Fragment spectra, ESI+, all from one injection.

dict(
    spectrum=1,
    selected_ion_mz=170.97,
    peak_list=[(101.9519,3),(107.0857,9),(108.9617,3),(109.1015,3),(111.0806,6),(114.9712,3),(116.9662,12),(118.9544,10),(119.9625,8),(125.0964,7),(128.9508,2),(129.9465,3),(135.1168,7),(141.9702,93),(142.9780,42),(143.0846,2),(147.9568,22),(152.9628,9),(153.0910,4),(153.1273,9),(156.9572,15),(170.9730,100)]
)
Likely inorganic or metal-containing ion. (p = 0.80). Retention 86 s.

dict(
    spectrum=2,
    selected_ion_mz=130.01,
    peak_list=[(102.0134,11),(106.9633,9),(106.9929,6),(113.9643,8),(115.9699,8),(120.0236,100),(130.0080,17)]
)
Likely inorganic or metal-containing ion. A better scan would help confirm this. (p = 0.75). Retention 87 s.

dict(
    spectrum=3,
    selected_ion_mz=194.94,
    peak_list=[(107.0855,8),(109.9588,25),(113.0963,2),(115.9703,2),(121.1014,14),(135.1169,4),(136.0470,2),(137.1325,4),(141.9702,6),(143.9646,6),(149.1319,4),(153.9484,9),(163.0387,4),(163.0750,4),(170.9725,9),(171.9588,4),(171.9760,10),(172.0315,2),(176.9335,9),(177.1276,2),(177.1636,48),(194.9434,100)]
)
No confident match or formula. Retention 88 s.

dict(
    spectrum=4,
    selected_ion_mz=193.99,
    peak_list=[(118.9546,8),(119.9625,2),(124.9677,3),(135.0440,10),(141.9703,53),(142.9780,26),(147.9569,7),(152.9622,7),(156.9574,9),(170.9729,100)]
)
Likely inorganic or metal-containing ion. (p = 0.80). Retention 91 s.

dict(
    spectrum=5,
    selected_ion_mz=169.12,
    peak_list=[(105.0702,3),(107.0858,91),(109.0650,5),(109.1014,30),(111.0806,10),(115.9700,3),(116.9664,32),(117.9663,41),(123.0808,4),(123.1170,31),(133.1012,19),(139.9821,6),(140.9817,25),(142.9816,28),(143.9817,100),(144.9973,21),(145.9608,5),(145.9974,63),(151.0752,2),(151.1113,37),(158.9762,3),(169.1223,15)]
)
Not annotated. Retention 92 s.

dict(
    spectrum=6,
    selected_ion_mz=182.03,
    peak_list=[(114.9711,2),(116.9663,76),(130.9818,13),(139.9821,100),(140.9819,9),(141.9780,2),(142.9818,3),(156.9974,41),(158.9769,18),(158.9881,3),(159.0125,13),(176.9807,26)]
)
Likely inorganic or metal-containing ion. (p = 0.80). Retention 92 s.

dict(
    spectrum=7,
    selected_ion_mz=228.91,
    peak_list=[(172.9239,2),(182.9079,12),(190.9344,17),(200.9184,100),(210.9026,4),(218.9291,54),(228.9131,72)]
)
Likely inorganic or metal-containing ion. (p = 0.80). Retention 92 s.

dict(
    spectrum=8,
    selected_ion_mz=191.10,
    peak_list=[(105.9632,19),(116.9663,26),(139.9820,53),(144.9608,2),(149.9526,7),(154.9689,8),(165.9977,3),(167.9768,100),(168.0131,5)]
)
Likely inorganic or metal-containing ion. (p = 0.80). Retention 93 s.

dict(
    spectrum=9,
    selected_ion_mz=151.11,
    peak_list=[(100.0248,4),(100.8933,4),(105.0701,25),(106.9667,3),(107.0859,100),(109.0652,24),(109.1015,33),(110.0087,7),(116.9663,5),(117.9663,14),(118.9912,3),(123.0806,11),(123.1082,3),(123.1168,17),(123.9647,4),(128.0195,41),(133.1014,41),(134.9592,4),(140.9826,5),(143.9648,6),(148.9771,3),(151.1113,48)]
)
Small ions: 133.1014 C10H13+, 123.1168 C9H15+, 109.1015 C8H13+, 107.0859 C8H11+, 105.0701 C8H9+. Retention 94 s.

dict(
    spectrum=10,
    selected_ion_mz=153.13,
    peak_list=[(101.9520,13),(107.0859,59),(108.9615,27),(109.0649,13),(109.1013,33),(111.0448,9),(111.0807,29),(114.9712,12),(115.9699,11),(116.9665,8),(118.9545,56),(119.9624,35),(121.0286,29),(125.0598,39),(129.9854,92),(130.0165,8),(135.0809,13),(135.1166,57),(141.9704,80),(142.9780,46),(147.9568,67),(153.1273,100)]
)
Unknown. Retention 94 s.

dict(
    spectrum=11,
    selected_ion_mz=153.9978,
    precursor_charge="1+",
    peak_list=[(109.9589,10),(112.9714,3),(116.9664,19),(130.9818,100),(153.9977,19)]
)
Likely inorganic or metal-containing ion. (p = 0.80). Retention 95 s.

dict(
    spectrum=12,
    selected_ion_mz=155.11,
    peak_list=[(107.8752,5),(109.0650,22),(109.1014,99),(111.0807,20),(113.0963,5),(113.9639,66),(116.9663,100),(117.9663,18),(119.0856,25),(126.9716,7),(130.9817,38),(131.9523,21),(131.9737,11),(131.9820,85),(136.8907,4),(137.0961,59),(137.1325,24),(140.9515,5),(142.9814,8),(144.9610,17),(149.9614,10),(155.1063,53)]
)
Unknown. Retention 99 s.

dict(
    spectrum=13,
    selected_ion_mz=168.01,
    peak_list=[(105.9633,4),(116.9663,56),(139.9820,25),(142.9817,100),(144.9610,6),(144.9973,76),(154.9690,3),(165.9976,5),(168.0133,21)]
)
Likely inorganic or metal-containing ion. (p = 0.80). Retention 101 s.

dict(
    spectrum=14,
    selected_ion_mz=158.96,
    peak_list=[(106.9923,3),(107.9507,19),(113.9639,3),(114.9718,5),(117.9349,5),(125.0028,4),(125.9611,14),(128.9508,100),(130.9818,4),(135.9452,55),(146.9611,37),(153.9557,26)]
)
Likely inorganic or metal-containing ion. (p = 0.80). Retention 102 s.

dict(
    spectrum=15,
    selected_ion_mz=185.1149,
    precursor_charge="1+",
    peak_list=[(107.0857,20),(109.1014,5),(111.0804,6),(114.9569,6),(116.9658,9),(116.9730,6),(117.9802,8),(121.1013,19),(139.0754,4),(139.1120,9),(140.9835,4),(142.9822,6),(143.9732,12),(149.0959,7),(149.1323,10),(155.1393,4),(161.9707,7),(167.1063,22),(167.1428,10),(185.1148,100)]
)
Unknown. Retention 104 s.

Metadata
Mass spectrometer: qExactive
Run type: blank
Method: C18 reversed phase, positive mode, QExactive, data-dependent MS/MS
Data set: Fermentation Festival Samples GNPS
Repository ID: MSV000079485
